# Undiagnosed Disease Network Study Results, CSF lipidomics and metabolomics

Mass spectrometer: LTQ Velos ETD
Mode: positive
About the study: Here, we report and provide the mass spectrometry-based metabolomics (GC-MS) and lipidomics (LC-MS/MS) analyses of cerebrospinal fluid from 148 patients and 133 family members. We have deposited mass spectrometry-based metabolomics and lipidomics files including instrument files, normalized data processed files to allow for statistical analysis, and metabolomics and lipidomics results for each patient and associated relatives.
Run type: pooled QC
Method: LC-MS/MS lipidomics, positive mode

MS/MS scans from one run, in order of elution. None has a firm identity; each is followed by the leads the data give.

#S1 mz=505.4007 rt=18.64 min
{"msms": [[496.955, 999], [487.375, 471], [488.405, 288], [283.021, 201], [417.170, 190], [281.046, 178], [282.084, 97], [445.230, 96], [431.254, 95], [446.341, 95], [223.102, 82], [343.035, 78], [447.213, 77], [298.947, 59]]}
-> Ion formula probably C30H53N2O4+. A better scan would help confirm this. Much of the strong signal is not assigned to this ion.

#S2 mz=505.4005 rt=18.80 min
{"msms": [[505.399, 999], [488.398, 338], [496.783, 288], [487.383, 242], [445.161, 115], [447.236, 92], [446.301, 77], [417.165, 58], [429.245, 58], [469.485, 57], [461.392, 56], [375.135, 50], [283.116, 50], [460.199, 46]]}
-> Ion formula probably C30H53N2O4+.

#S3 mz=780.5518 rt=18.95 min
{"msms": [[597.487, 999], [146.982, 944, "C2H5NaO4P+"], [575.504, 489], [721.480, 285, "C39H71NaO8P+ (C3H9N lost)"], [184.074, 196], [780.553, 116, "C42H80NNaO8P+ (precursor)"], [465.238, 51, "C23H39NaO6P+"], [95.086, 16], [441.239, 15], [502.329, 14], [239.237, 14], [263.238, 14], [478.330, 13], [123.117, 11]]}
-> C42H80NNaO8P+; most likely C42H80NO8P as [M+Na]+. No structure assigned. Class: Glycerophospholipids.

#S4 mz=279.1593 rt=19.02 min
{"msms": [[149.024, 999, "C8H5O3+"], [279.157, 69, "C16H23O4+ (precursor)"], [212.081, 17], [155.065, 16], [208.106, 14]]}
-> C16H23O4+; most likely C16H22O4 as [M+H]+. No structure assigned. Class: Benzene and substituted derivatives.
Structure candidates for C16H22O4 [M+H]+, most likely first: Dibutyl phthalate, CCCCOC(=O)c1ccccc1C(=O)OCCCC 0.34; Octyl hydrogen phthalate, CCCCCCCCOC(=O)c1ccccc1C(=O)O 0.07; Diisobutyl phthalate, CC(C)COC(=O)c1ccccc1C(=O)OCC(C)C 0.06; something else 0.53

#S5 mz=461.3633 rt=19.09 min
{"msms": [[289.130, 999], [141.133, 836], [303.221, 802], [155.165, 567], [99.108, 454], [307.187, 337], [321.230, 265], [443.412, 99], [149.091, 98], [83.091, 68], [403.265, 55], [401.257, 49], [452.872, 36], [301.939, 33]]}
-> Ion formula probably C29H49O4+. A better scan would help confirm this. Much of the strong signal is not assigned to this ion.

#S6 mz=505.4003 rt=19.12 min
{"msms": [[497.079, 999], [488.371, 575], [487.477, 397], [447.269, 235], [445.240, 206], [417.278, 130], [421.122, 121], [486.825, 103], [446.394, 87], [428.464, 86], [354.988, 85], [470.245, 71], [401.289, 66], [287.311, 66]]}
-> Ion formula probably C30H53N2O4+. A better scan would help confirm this.

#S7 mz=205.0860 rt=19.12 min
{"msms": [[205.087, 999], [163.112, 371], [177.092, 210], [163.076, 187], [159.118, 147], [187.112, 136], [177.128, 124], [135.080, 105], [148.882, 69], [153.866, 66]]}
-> Ion formula probably C12H13O3+. A better scan would help confirm this.

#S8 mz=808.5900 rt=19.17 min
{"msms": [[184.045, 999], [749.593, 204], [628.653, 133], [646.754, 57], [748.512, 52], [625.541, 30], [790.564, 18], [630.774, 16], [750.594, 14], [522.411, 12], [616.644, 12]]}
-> Ion formula probably C46H83NO8P+. A better scan would help confirm this.

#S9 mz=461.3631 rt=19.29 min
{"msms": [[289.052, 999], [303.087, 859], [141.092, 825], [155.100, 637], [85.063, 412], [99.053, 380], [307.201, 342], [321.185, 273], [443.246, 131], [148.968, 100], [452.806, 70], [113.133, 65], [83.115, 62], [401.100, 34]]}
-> Ion formula probably C29H49O4+. A better scan would help confirm this. Much of the strong signal is not assigned to this ion.

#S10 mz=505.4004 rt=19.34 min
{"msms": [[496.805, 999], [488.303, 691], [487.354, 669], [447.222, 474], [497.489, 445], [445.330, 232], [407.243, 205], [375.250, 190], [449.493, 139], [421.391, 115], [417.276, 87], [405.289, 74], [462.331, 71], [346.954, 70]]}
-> Ion formula probably C30H53N2O4+. A better scan would help confirm this.

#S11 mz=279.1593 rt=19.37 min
{"msms": [[149.024, 999, "C8H5O3+"], [279.157, 65, "C16H23O4+ (precursor)"], [171.003, 17], [99.026, 14], [259.954, 13]]}
-> C16H23O4+; most likely C16H22O4 as [M+H]+. No structure assigned. Class: Benzene and substituted derivatives.
Structure candidates for C16H22O4 [M+H]+, most likely first: Octyl hydrogen phthalate, CCCCCCCCOC(=O)c1ccccc1C(=O)O 0.32; Dibutyl phthalate, CCCCOC(=O)c1ccccc1C(=O)OCCCC 0.07; Diisobutyl phthalate, CC(C)COC(=O)c1ccccc1C(=O)OCC(C)C 0.06; something else 0.55

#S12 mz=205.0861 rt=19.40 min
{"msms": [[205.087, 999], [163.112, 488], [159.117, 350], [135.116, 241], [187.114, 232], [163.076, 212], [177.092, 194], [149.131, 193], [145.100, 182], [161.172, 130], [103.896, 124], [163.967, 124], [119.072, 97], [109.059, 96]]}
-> Ion formula probably C12H13O3+. A better scan would help confirm this.

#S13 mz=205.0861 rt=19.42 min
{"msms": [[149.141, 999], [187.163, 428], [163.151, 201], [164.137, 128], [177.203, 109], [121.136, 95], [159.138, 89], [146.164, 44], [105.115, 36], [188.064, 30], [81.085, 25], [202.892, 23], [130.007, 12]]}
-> Ion formula probably C12H13O3+. A better scan would help confirm this. Much of the strong signal is not assigned to this ion.

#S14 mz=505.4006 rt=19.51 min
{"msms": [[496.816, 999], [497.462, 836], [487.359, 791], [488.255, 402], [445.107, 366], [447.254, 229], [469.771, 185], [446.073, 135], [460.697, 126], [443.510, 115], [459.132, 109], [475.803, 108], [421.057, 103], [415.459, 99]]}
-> Ion formula probably C30H53N2O4+. A better scan would help confirm this. Much of the strong signal is not assigned to this ion.

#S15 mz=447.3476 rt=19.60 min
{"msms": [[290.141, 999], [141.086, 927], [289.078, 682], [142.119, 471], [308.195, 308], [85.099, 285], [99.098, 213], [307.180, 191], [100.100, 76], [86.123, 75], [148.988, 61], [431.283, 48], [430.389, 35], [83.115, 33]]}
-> Ion formula probably C28H47O4+. A better scan would help confirm this. Much of the strong signal is not assigned to this ion.

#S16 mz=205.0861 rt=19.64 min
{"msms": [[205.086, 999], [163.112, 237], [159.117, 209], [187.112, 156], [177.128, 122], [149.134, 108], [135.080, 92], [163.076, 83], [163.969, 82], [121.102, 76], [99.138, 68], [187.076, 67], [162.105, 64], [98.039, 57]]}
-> Ion formula probably C12H13O3+. A better scan would help confirm this.

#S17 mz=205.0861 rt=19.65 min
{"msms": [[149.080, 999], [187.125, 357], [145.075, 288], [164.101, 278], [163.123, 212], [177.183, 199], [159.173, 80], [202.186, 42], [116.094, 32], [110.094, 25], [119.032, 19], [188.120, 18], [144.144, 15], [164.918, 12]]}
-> Ion formula probably C12H13O3+. A better scan would help confirm this. Much of the strong signal is not assigned to this ion.

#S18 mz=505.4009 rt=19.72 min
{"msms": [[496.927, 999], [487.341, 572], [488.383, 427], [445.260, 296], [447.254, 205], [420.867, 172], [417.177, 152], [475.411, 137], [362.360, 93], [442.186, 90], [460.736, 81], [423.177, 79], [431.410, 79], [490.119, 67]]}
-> Ion formula probably C30H53N2O4+. A better scan would help confirm this. Much of the strong signal is not assigned to this ion.

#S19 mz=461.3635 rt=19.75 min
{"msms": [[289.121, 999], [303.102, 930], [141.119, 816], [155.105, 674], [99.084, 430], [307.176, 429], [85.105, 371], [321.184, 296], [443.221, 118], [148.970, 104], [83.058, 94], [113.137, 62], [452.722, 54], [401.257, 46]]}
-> Ion formula C29H49O4+; adduct and structure open. A better scan would help confirm this. Much of the strong signal is not assigned to this ion.

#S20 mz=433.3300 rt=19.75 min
{"msms": [[149.024, 999, "C8H5O3+"], [98.984, 511], [210.951, 152], [208.954, 135], [109.101, 57, "C8H13+"], [349.275, 47, "C22H37O3+ (C5H8O lost)"], [357.833, 41], [149.180, 40], [123.117, 38], [212.762, 36], [113.848, 34]]}
-> Ion formula probably C27H45O4+.
Structure candidates for C27H44O4 [M+H]+, most likely first: 2-O-decyl 1-O-nonyl benzene-1,2-dicarboxylate, CCCCCCCCCCOC(=O)c1ccccc1C(=O)OCCCCCCCCC 0.16; something else 0.84

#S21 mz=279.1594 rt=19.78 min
{"msms": [[149.024, 999, "C8H5O3+"], [279.157, 60, "C16H23O4+ (precursor)"], [165.926, 14], [227.743, 14], [119.031, 14], [166.041, 14]]}
-> C16H23O4+; most likely C16H22O4 as [M+H]+. No structure assigned. Class: Benzene and substituted derivatives.
Structure candidates for C16H22O4 [M+H]+, most likely first: Dibutyl phthalate, CCCCOC(=O)c1ccccc1C(=O)OCCCC 0.34; Octyl hydrogen phthalate, CCCCCCCCOC(=O)c1ccccc1C(=O)O 0.07; Diisobutyl phthalate, CC(C)COC(=O)c1ccccc1C(=O)OCC(C)C 0.06; something else 0.53

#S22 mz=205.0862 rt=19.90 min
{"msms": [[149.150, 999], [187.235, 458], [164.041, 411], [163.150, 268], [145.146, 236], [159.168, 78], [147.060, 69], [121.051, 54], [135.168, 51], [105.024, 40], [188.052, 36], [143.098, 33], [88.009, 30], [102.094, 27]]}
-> Ion formula probably C12H13O3+. A better scan would help confirm this. Much of the strong signal is not assigned to this ion.

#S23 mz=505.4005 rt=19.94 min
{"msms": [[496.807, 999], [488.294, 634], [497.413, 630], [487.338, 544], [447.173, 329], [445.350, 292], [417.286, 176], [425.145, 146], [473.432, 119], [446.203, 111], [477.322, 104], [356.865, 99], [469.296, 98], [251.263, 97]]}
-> Ion formula probably C30H53N2O4+. A better scan would help confirm this. Much of the strong signal is not assigned to this ion.

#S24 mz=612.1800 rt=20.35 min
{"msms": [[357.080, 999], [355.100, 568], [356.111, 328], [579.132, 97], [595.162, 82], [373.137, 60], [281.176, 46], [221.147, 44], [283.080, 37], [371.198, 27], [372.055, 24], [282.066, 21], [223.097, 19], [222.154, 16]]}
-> Reads as siloxane background ion. A better scan would help confirm this.

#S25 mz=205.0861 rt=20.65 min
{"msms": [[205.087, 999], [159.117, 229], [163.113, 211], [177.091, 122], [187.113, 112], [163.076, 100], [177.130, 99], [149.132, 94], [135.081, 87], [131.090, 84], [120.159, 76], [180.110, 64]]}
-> Ion formula probably C12H13O3+. A better scan would help confirm this.

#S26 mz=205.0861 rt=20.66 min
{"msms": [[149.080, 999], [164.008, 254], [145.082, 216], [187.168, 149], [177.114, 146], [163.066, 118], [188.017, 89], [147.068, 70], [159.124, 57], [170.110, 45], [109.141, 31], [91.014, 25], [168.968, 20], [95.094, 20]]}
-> Ion formula C12H13O3+; adduct and structure open. A better scan would help confirm this. Much of the strong signal is not assigned to this ion.

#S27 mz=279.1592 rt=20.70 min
{"msms": [[149.024, 999, "C8H5O3+"], [279.157, 48, "C16H23O4+ (precursor)"], [226.018, 18], [123.116, 18], [234.953, 17], [102.077, 16], [155.949, 15], [101.105, 13]]}
-> [M+H]+ of C16H22O4; a weak lead is Dibutyl phthalate, CCCCOC(=O)c1ccccc1C(=O)OCCCC or something close to it. Class: Benzene and substituted derivatives.
Structure candidates for C16H22O4 [M+H]+, most likely first: Dibutyl phthalate, CCCCOC(=O)c1ccccc1C(=O)OCCCC 0.52; Diisobutyl phthalate, CC(C)COC(=O)c1ccccc1C(=O)OCC(C)C 0.07; Octyl hydrogen phthalate, CCCCCCCCOC(=O)c1ccccc1C(=O)O 0.06; something else 0.35

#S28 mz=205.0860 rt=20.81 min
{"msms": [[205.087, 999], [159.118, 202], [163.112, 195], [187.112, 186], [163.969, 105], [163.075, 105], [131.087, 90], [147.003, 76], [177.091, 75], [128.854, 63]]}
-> Ion formula probably C12H13O3+. A better scan would help confirm this.

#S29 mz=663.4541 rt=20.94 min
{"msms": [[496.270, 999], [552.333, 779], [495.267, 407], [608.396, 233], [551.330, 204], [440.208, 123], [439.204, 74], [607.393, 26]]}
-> [M+H]+ of C42H63O4P, probably Tris(2,4-di-tert-butylphenyl)phosphate, CC(C)(C)c1ccc(OP(=O)(Oc2ccc(C(C)(C)C)cc2C(C)(C)C)Oc2ccc(C(C)(C)C)cc2C(C)(C)C)c(C(C)(C)C)c1.
